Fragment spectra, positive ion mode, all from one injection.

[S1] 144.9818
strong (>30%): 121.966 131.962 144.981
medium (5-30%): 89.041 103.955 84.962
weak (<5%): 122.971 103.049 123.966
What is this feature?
Reads as inorganic or metal-containing ion. Estimated probability 0.80. tR 2.1 min.

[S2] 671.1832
strong (>30%): 347.077 [C17H15O8+]
medium (5-30%): 332.057 348.082 509.121 349.093 [C17H17O8+]
weak (<5%): 85.029 [C4H5O2+] 145.049 127.039 301.033 261.042 177.061 332.012 87.047 475.781 300.019
Identity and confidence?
C29H35O18+; most likely C29H34O18 as [M+H]+. No structure assigned. Class: Flavonoids. Estimated probability 0.94. tR 2.2 min.
Possible structures for C29H34O18 [M+H]+ (probability): COc1cc(-c2oc3cc(O)c(OC)c(O)c3c(=O)c2OC2OC(COC3OC(CO)C(O)C(O)C3O)C(O)C(O)C2O)ccc1O: 0.08; Limocitrin 3-O-sophoroside, COc1cc(-c2oc3c(OC)c(O)cc(O)c3c(=O)c2OC2OC(CO)C(O)C(O)C2OC2OC(CO)C(O)C(O)C2O)ccc1O: 0.03; COc1cc(-c2oc3c(OC)c(O)cc(O)c3c(=O)c2OC2OC(COC3OC(CO)C(O)C(O)C3O)C(O)C(O)C2O)ccc1O (in silico): 0.03; not listed: 0.86

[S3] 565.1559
strong (>30%): 433.114 [C21H21O10+] 313.071 [C17H13O6+] 565.158 [precursor]
medium (5-30%): 283.060 [C16H11O5+] 415.105 [C14H23O14+] 434.117 337.071 [C19H13O6+] 397.092 [C21H17O8+] 379.083 [C14H19O12+] 367.081 [C20H15O7+] 314.075 309.076 [C18H13O5+] 323.092 [C19H15O5+] 349.071 284.069
weak (<5%): 416.109 338.081 435.123 295.062 165.020 267.071 270.056
Annotation?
Tentatively O=c1cc(-c2ccc(O)cc2)oc2c(C3OC(CO)C(O)C(O)C3OC3OC(CO)C(O)C3O)c(O)cc(O)c12 or a related isomer (C26H28O14, [M+H]+). Class: Flavonoids. Estimated probability 0.52. tR 2.2 min.
Possible structures for C26H28O14 [M+H]+ (probability): Isovitexin 2''-O-arabinoside, O=c1cc(-c2ccc(O)cc2)oc2cc(O)c(C3OC(CO)C(O)C(O)C3OC3OCC(O)C(O)C3O)c(O)c12: 0.10; O=c1cc(-c2ccc(O)cc2)oc2c(C3OC(CO)C(O)C(O)C3OC3OCC(O)C(O)C3O)c(O)cc(O)c12: 0.06; O=c1cc(-c2ccc(O)cc2)oc2c(C3OC(CO)C(O)C(O)C3OC3OC(CO)C(O)C3O)c(O)cc(O)c12: 0.04; not listed: 0.80

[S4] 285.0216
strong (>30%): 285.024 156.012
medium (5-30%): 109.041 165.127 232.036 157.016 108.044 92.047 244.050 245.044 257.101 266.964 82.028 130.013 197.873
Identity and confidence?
No confident formula. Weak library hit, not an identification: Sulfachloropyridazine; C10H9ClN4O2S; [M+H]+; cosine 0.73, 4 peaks. tR 2.3 min.

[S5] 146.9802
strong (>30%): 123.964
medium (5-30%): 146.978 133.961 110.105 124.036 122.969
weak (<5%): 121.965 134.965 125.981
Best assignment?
Reads as inorganic or metal-containing ion. Estimated probability 0.80. tR 2.3 min.

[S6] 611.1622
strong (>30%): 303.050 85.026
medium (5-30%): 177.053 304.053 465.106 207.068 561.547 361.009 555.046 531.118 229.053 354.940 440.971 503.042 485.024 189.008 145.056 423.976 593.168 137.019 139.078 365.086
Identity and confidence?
Composition C27H31O16+; not identified further. tR 2.3 min.

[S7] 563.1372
strong (>30%): 177.055 [C10H9O3+]
medium (5-30%): 178.056 145.028 [C9H5O2+] 433.114 [C21H21O10+] 179.067
weak (<5%): 365.137 [C22H21O5+] 446.087 323.096 207.065 345.042 245.033 307.097 309.051 325.065 328.091 339.937 283.123 136.992 277.020 147.022 273.057 477.095
What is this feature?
Ion formula probably C26H27O14+. Estimated probability 0.82. tR 2.4 min.
Possible structures for C26H26O14 [M+H]+ (probability): COc1cc(C=CC(=O)OC(C(=O)O)C(O)C(OC(=O)C=Cc2ccc(O)c(OC)c2)C(O)C(=O)O)ccc1O: 0.26; COc1cc(C=CC(=O)OC(C(=O)O)C(O)C(O)C(OC(=O)C=Cc2ccc(O)c(OC)c2)C(=O)O)ccc1O (in silico): 0.09; not listed: 0.65

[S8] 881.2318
strong (>30%): 881.232 [precursor]
medium (5-30%): 837.239 [C36H46NaO21+ (loss of CO2)] 633.177 529.130 573.131 [C20H29O19+] 487.113 [C13H27O19+] 838.233 853.207 530.135 359.053 365.044 377.046 219.028 [C11H7O5+] 795.319 331.118 [C18H19O6+] 574.124 377.120 407.060 758.658 346.111 735.173 [C31H36NaO19+] 233.049 [C5H13O10+]
What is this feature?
Ion formula probably C37H46NaO23+. Estimated probability 0.54. tR 2.4 min.

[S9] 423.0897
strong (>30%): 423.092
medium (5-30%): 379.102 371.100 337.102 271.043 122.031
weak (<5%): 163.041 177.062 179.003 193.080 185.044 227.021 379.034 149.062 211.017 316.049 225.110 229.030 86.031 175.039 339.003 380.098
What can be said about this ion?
Ion formula probably C17H20NaO11+. A better scan would help confirm this. tR 2.5 min.

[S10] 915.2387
strong (>30%): 303.051 [C15H11O7+]
medium (5-30%): 753.189 304.052 145.047 271.075 [C19H11O2+] 187.059 [C8H11O5+] 289.108 [C16H17O5+] 229.930 109.031 523.944 754.189 227.088 127.036 166.027 217.036 307.104 [C12H19O9+] 655.947 250.912 128.041 386.960 777.156 153.025
What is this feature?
Ion formula probably C39H47O25+. Class: Flavonoids. Estimated probability 0.80. tR 2.6 min.

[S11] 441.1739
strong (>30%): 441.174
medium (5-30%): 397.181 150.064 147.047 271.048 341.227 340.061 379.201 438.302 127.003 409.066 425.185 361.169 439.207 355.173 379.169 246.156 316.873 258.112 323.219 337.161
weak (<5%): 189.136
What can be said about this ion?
Ion formula probably C19H30NaO10+. A better scan would help confirm this. tR 2.6 min.

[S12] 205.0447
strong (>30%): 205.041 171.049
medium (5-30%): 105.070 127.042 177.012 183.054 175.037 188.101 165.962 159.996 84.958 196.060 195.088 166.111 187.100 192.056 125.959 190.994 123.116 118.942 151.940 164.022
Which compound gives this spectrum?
Precursor loses C2H4 to 177.012. No confident formula. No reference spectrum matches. tR 2.6 min.

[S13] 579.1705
strong (>30%): 271.061 [C15H11O5+] 433.115 [C21H21O10+] 579.171 [precursor]
medium (5-30%): 434.116 272.065
weak (<5%): 577.143
Identity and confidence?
Tentatively Isorhoifolin, CC1OC(OCC2OC(Oc3cc(O)c4c(=O)cc(-c5ccc(O)cc5)oc4c3)C(O)C(O)C2O)C(O)C(O)C1O or a related isomer (C27H30O14, [M+H]+). Estimated probability 0.68. tR 2.6 min.
Possible structures for C27H30O14 [M+H]+ (probability): Isorhoifolin, CC1OC(OCC2OC(Oc3cc(O)c4c(=O)cc(-c5ccc(O)cc5)oc4c3)C(O)C(O)C2O)C(O)C(O)C1O: 0.68; not listed: 0.32

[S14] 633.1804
strong (>30%): 633.181 [precursor] 476.114
medium (5-30%): 303.088 [C16H15O6+] 630.674 630.172 153.018 [C7H5O4+] 331.103 [C14H19O9+] 304.090 477.119 377.059 [C19H14NaO7+] 359.043 631.189 129.054 [C6H9O3+] 85.027
weak (<5%): 419.065 341.037 483.114 [C21H23O13+] 325.070 503.093 549.143 154.022 378.060
What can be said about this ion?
[M+Na]+ of C28H34O15; probably COc1cc(C2CC(=O)c3c(O)cc(OC4OC(CO)C(O)C(O)C4OC4OC(C)C(O)C(O)C4O)cc3O2)ccc1O or a near isomer. Estimated probability 0.79. tR 2.8 min.
Possible structures for C28H34O15 [M+Na]+ (probability): Hesperidin, COc1ccc(C2CC(=O)c3c(O)cc(OC4OC(COC5OC(C)C(O)C(O)C5O)C(O)C(O)C4O)cc3O2)cc1O: 0.30; Neohesperidin, COc1ccc(C2CC(=O)c3c(O)cc(OC4OC(CO)C(O)C(O)C4OC4OC(C)C(O)C(O)C4O)cc3O2)cc1O: 0.09; Clematin, COc1cc(C2CC(=O)c3c(O)cc(OC4OC(COC5OC(C)C(O)C(O)C5O)C(O)C(O)C4O)cc3O2)ccc1O: 0.07; COc1cc(C2CC(=O)c3c(O)cc(OC4OC(CO)C(O)C(O)C4OC4OC(C)C(O)C(O)C4O)cc3O2)ccc1O: 0.05; COc1ccc(C=CC(=O)c2c(O)cc(OC3OC(CO)C(O)C(O)C3OC3OC(C)C(O)C(O)C3O)cc2O)cc1O: 0.04; not listed: 0.45

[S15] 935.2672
strong (>30%): 303.086 [C16H15O6+] 667.153
medium (5-30%): 630.177 153.018 [C7H5O4+] 177.056 341.032 [C10H13O13+] 377.057 668.166 359.062 [C14H15O11+] 465.143 [C15H29O16+] 345.103 [C11H21O12+] 649.164 503.083 431.143 [C33H19O+] 631.148 [C26H31O18+] 630.679 476.119 395.046 331.069 611.193 [C28H35O15+] 152.992 207.062
Which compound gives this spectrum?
Ion formula probably C39H51O26+. Estimated probability 0.87. tR 2.8 min.

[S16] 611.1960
strong (>30%): 303.087 [C16H15O6+] 301.073 [C9H17O11+] 219.105 153.019 [C7H5O4+]
medium (5-30%): 286.048 463.112 85.026 177.057 302.077 168.999 609.182 129.057 245.044 [C13H9O5+] 458.830 465.130 231.049 [C9H11O7+] 464.118 189.096 304.091 566.564 127.037 147.064 [C6H11O4+]
Which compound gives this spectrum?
Tentatively Hesperidin, COc1ccc(C2CC(=O)c3c(O)cc(OC4OC(COC5OC(C)C(O)C(O)C5O)C(O)C(O)C4O)cc3O2)cc1O or a related isomer (C28H34O15, [M+H]+). Class: Flavonoids. Estimated probability 0.70. tR 2.8 min.
Possible structures for C28H34O15 [M+H]+ (probability): Hesperidin, COc1ccc(C2CC(=O)c3c(O)cc(OC4OC(COC5OC(C)C(O)C(O)C5O)C(O)C(O)C4O)cc3O2)cc1O: 0.18; COc1cc(O)cc(C2CC(=O)c3c(O)cc(OC4OC(CO)C(O)C(O)C4OC4OC(C)C(O)C(O)C4O)cc3O2)c1: 0.06; Neohesperidin, COc1ccc(C2CC(=O)c3c(O)cc(OC4OC(CO)C(O)C(O)C4OC4OC(C)C(O)C(O)C4O)cc3O2)cc1O: 0.06; Clematin, COc1cc(C2CC(=O)c3c(O)cc(OC4OC(COC5OC(C)C(O)C(O)C5O)C(O)C(O)C4O)cc3O2)ccc1O: 0.03; not listed: 0.67

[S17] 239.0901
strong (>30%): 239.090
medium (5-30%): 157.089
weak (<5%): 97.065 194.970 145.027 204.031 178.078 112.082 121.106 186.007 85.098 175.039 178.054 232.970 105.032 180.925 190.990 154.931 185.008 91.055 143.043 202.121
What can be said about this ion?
Ion formula probably C10H16NaO5+. This ion alone may not settle the call. tR 2.9 min.

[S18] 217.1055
strong (>30%): 157.087 [C8H13O3+ (loss of C2H4O2)] 217.104 [precursor] 97.065 [C6H9O+]
medium (5-30%): 196.994 105.031 164.113 139.000 201.116 189.084 141.090 [C8H13O2+ (loss of C2H4O3)] 132.005 181.127 157.146
What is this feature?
Ion formula probably C10H17O5+. This ion alone may not settle the call. Estimated probability 0.70. tR 2.9 min.

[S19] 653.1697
strong (>30%): 347.077 [C17H15O8+] 348.082
medium (5-30%): 509.117 208.070 270.979 [C2H7O15+] 117.033 [C8H5O+] 233.057 241.233 185.010 247.063 [C6H15O10+] 438.940 337.110 [C13H21O10+] 273.058 [C11H13O8+] 439.674 215.040 [C5H11O9+] 555.071 [C26H19O14+ (loss of C3H14O3)] 325.061 145.048 [C6H9O4+] 442.330 207.071 289.030 474.945
Annotation?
Ion formula probably C29H33O17+. Estimated probability 0.56. tR 3.0 min.
Possible structures for C29H32O17 [M+H]+ (probability): COc1cc(-c2oc3c(OC)c(O)cc(O)c3c(=O)c2OC2OC(COC(=O)CC(C)(O)CC(=O)O)C(O)C(O)C2O)ccc1O: 0.20; not listed: 0.80

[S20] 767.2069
strong (>30%): 317.066 [C16H13O7+]
medium (5-30%): 318.070 145.049 [C6H9O4+] 127.039 [C6H7O3+] 289.097 109.029 [C6H5O2+] 177.052 253.072 [C12H13O6+] 271.077 85.024 349.117 721.798 219.030 300.231 767.218 447.153 451.128 [C14H27O16+] 605.161 [C32H29O12+] 97.027 [C5H5O2+] 163.040 [C9H7O3+] 467.083 553.972
Identity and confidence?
C34H39O20+; most likely C34H38O20 as [M+H]+. No structure assigned. A better scan would help confirm this. Estimated probability 0.79. tR 3.3 min.

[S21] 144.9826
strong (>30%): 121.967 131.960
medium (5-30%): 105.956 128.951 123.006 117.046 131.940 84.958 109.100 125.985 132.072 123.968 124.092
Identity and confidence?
Ion formula probably C5H2N2NaS+. A better scan would help confirm this. Some main peaks are unassigned, so the spectrum may be mixed. tR 3.3 min.

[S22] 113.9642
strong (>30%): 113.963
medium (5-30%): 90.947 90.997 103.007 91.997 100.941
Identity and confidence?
Reads as inorganic or metal-containing ion. A better scan would help confirm this. Estimated probability 0.77. tR 3.4 min.

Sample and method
Sample origin: Citrus sinensis
Instrument: maXis 4G
This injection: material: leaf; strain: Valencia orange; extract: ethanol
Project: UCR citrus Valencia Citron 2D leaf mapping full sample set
